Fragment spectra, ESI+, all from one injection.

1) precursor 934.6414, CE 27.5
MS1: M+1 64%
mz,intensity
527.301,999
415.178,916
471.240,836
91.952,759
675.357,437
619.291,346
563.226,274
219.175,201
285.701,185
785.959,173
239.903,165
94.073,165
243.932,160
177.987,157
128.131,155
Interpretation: Tentative composition C56H88NO10+. This ion alone may not settle the call. Much of the strong signal is not assigned to this ion. Retention time: 5.4 min.

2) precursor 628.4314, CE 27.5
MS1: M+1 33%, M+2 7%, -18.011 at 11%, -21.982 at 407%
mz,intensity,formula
104.107,999,C5H14NO+
569.358,667,C29H55NaO7P+
91.954,223,
91.948,198,
146.982,188,C2H5NaO4P+
119.141,122,
86.096,120,C5H12N+
353.410,107,
411.832,104,
255.139,99,C17H19O2+
303.898,97,
74.027,91,
Interpretation: Probably LPC 24:1, C32H64NO7P, as [M+Na]+. Confidence 0.86. Retention time: 5.9 min.

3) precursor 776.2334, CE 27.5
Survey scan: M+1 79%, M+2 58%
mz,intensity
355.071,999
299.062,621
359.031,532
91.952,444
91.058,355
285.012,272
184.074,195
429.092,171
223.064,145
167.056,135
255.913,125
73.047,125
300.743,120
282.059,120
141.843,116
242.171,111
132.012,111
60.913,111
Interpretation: Likely siloxane background ion. Confidence 0.95. Retention time: 5.6 min.

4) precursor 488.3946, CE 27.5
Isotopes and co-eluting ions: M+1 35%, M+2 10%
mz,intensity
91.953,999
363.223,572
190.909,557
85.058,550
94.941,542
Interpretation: Tentative composition C27H54NO6+. This ion alone may not settle the call. Much of the strong signal is not assigned to this ion. Retention time: 5.9 min.

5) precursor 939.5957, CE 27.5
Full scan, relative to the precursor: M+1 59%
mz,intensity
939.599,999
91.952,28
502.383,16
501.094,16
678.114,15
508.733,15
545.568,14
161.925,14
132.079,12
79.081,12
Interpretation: Tentative composition C56H84NaO10+. A better scan would help confirm this. Retention time: 5.3 min.

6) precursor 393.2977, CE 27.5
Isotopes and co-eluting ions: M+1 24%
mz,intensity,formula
393.299,999,C22H42NaO4+ (precursor)
281.173,76,C14H26NaO4+
91.951,20,
Interpretation: Tentative composition C22H42NaO4+. Confidence 0.55. Retention time: 5.0 min.
Candidates for C22H42O4 [M+Na]+, with the chance of each: Di(2-ethylhexyl) adipate, CCCCC(CC)COC(=O)CCCCC(=O)OCC(CC)CCCC: 0.11; Dioctyl adipate, CCCCCCCCOC(=O)CCCCC(=O)OCCCCCCCC: 0.11; not listed: 0.78

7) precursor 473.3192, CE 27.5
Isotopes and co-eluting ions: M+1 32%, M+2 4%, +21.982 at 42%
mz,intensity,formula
361.194,999,C21H30O3P+
417.256,234,C25H38O3P+
305.130,161,C17H22O3P+
91.950,70,
384.457,59,
233.962,49,
441.871,48,
290.299,46,
223.781,44,
73.903,34,
Interpretation: Tentative composition C29H46O3P+. Class: Benzene and substituted derivatives. Confidence 0.72. Retention time: 5.1 min.
Candidates for C29H45O3P [M+H]+, with the chance of each: CC(C)(C)c1ccc(OP(C)(=O)Oc2ccc(C(C)(C)C)cc2C(C)(C)C)c(C(C)(C)C)c1: 0.30; bis(2,4-ditert-butylphenyl) methyl phosphite, COP(Oc1ccc(C(C)(C)C)cc1C(C)(C)C)Oc1ccc(C(C)(C)C)cc1C(C)(C)C: 0.11; Cc1cc(C(C)(C)C)c(OP(O)Oc2ccc(C(C)(C)C)cc2C(C)(C)C)c(C(C)(C)C)c1: 0.04; Cc1cc(C(C)(C)C)cc(C(C)(C)C)c1OP(O)Oc1ccc(C(C)(C)C)cc1C(C)(C)C: 0.03; not listed: 0.52

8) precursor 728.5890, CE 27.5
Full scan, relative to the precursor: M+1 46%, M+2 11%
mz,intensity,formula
89.060,999,
133.086,541,
71.086,212,C5H11+
91.953,205,
57.070,202,C4H9+
85.101,193,C6H13+
177.113,84,
73.065,83,C4H9O+
87.044,81,C4H7O2+
634.567,80,C36H76NO7+
211.268,78,
383.887,76,
468.957,76,
Interpretation: Tentatively CCCCCCCCCCCCCCCCCCOCCOCCOCCOCCOCCOCCOCCOCCOCCOCCO or a related isomer (C38H78O11, [M+NH4]+). Class: Organooxygen compounds. Confidence 0.67. Retention time: 5.6 min.
Candidates for C38H78O11 [M+NH4]+, with the chance of each: CCCCCCCCCCCCCCCCCCOCCOCCOCCOCCOCCOCCOCCOCCOCCOCCO: 0.67; not listed: 0.33

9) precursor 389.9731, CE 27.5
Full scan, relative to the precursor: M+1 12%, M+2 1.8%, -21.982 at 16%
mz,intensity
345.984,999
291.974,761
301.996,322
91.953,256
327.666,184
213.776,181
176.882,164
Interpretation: Likely inorganic or metal-containing ion. Confidence 0.80. Retention time: 6.4 min.

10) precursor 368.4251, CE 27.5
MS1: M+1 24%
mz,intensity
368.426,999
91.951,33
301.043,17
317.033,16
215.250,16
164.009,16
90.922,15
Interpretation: Tentative composition C25H54N+. Retention time: 5.1 min.

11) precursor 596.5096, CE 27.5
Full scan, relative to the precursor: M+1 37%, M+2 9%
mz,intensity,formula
89.060,999,
133.087,554,
71.086,226,C5H11+
91.949,164,
85.101,147,C6H13+
57.070,140,C4H9+
107.070,77,C4H11O3+
73.065,76,C4H9O+
356.664,75,
177.114,73,
584.811,73,
438.190,72,
83.086,66,C6H11+
213.248,65,
140.042,65,
97.101,65,C7H13+
148.096,64,
143.170,61,
264.162,60,
56.984,59,
70.908,55,
57.946,49,
Interpretation: C32H70NO8+; most likely C32H66O8 as [M+NH4]+. No structure assigned. Class: Organooxygen compounds. Confidence 0.82. Retention time: 5.8 min.
Candidates for C32H66O8 [M+NH4]+, with the chance of each: CCCCCCCCCCCCCCCCCCOCCOCCOCCOCCOCCOCCOCCO: 0.49; not listed: 0.51

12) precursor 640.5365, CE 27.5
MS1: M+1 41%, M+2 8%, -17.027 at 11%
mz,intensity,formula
89.060,999,
133.086,547,
71.086,238,C5H11+
57.070,194,C4H9+
85.101,174,C6H13+
177.113,145,
91.953,138,
91.948,104,
117.092,62,C6H13O2+
586.369,60,
493.923,54,
73.065,53,C4H9O+
103.039,49,C4H7O3+
60.889,46,
Interpretation: Tentatively CCCCCCCCCCCCCCCCCCOCCOCCOCCOCCOCCOCCOCCOCCO or a related isomer (C34H70O9, [M+NH4]+). Confidence 0.67. Retention time: 5.7 min.
Candidates for C34H70O9 [M+NH4]+, with the chance of each: CCCCCCCCCCCCCCCCCCOCCOCCOCCOCCOCCOCCOCCOCCO: 0.67; not listed: 0.33

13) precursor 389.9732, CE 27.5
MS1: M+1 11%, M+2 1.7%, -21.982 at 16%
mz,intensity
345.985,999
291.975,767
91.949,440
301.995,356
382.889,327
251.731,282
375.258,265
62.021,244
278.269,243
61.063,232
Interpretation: Likely inorganic or metal-containing ion. Confidence 0.80. Retention time: 5.6 min.

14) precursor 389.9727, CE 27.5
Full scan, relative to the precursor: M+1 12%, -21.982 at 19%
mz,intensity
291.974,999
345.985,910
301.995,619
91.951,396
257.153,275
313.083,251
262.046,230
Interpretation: Likely inorganic or metal-containing ion. Confidence 0.80. Retention time: 5.3 min.

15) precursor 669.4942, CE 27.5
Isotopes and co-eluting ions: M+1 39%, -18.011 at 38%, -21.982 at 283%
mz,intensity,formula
486.431,999,
610.422,278,C32H62NNaO6P+
86.097,231,C5H12N+
146.982,212,C2H5NaO4P+
91.954,115,
446.439,62,C30H56NO+
317.859,49,
54.047,46,
464.449,45,C30H58NO2+
432.252,43,
518.985,43,
143.035,42,
266.978,40,
238.761,40,
286.329,39,
Interpretation: Tentatively the lipid SM 30:1;O2 (C35H71N2O6P, [M+Na]+). Confidence 0.52. Retention time: 5.8 min.

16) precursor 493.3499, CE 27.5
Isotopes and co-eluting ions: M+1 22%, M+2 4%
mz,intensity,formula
493.349,999,C27H50NaO6+ (precursor)
327.256,972,C19H35O4+
127.112,640,C8H15O+
91.953,383,
349.237,354,C19H34NaO4+
57.070,288,C4H9+
144.961,254,
91.949,185,
297.186,174,
100.045,168,
152.961,165,
66.887,157,
96.948,155,
141.946,153,
93.037,152,
70.965,145,
55.054,130,C4H7+
Interpretation: Tentative composition C27H50NaO6+. Retention time: 5.9 min.

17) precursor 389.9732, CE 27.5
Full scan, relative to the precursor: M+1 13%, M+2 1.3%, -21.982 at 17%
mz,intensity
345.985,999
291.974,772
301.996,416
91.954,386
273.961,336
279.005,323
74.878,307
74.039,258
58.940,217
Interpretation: Likely inorganic or metal-containing ion. Confidence 0.80. Retention time: 6.0 min.

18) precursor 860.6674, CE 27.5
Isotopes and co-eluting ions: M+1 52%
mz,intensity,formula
89.060,999,C4H9O2+
133.086,738,C6H13O3+
91.950,699,
87.044,234,C4H7O2+
71.086,210,C5H11+
252.319,184,
520.368,167,
404.865,156,
Interpretation: C44H94NO14+; most likely C44H90O14 as [M+NH4]+. No structure assigned. Confidence 0.73. Retention time: 5.4 min.
Candidates for C44H90O14 [M+NH4]+, with the chance of each: CCCCCCCCCCCCCCCCCCOCCOCCOCCOCCOCCOCCOCCOCCOCCOCCOCCOCCOCCO: 0.46; not listed: 0.54

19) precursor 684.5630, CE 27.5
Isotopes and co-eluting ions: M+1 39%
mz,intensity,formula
89.060,999,
133.086,418,
71.086,249,C5H11+
57.070,195,C4H9+
85.101,131,C6H13+
91.952,118,
177.112,102,
608.271,65,
73.065,62,C4H9O+
117.092,60,C6H13O2+
659.858,57,
142.105,53,
Interpretation: Tentatively CCCCCCCCCCCCCCCCCCOCCOCCOCCOCCOCCOCCOCCOCCOCCO or a related isomer (C36H74O10, [M+NH4]+). Class: Organooxygen compounds. Confidence 0.53. Retention time: 5.6 min.
Candidates for C36H74O10 [M+NH4]+, with the chance of each: CCCCCCCCCCCCCCCCCCOCCOCCOCCOCCOCCOCCOCCOCCOCCO: 0.53; not listed: 0.47

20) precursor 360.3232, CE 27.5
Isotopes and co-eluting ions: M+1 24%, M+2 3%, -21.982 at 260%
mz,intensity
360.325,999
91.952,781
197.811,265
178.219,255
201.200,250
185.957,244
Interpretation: Composition C22H43NNaO+; not identified further. This ion alone may not settle the call. Much of the strong signal is not assigned to this ion. Retention time: 5.9 min.

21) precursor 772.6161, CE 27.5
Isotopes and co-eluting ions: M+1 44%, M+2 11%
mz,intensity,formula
89.060,999,C4H9O2+
133.087,493,C6H13O3+
91.950,246,
184.074,175,C9H12O4+•
71.086,143,C5H11+
85.101,143,C6H13+
91.955,141,
57.070,136,C4H9+
177.113,110,C8H17O4+
87.044,106,C4H7O2+
209.882,76,
222.927,73,
99.935,72,
131.070,69,C6H11O3+
Interpretation: Tentatively CCCCCCCCCCCCCCCCCCOCCOCCOCCOCCOCCOCCOCCOCCOCCOCCOCCO or a related isomer (C40H82O12, [M+NH4]+). Class: Organooxygen compounds. Confidence 0.59. Retention time: 5.5 min.
Candidates for C40H82O12 [M+NH4]+, with the chance of each: CCCCCCCCCCCCCCCCCCOCCOCCOCCOCCOCCOCCOCCOCCOCCOCCOCCO: 0.59; not listed: 0.41

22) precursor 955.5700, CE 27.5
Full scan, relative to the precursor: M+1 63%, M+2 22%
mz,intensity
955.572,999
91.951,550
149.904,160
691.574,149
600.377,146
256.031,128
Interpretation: Tentative composition C56H84KO10+. This ion alone may not settle the call. Retention time: 5.4 min.

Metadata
Instrument: Thermo Q Exactive Orbitrap
Sample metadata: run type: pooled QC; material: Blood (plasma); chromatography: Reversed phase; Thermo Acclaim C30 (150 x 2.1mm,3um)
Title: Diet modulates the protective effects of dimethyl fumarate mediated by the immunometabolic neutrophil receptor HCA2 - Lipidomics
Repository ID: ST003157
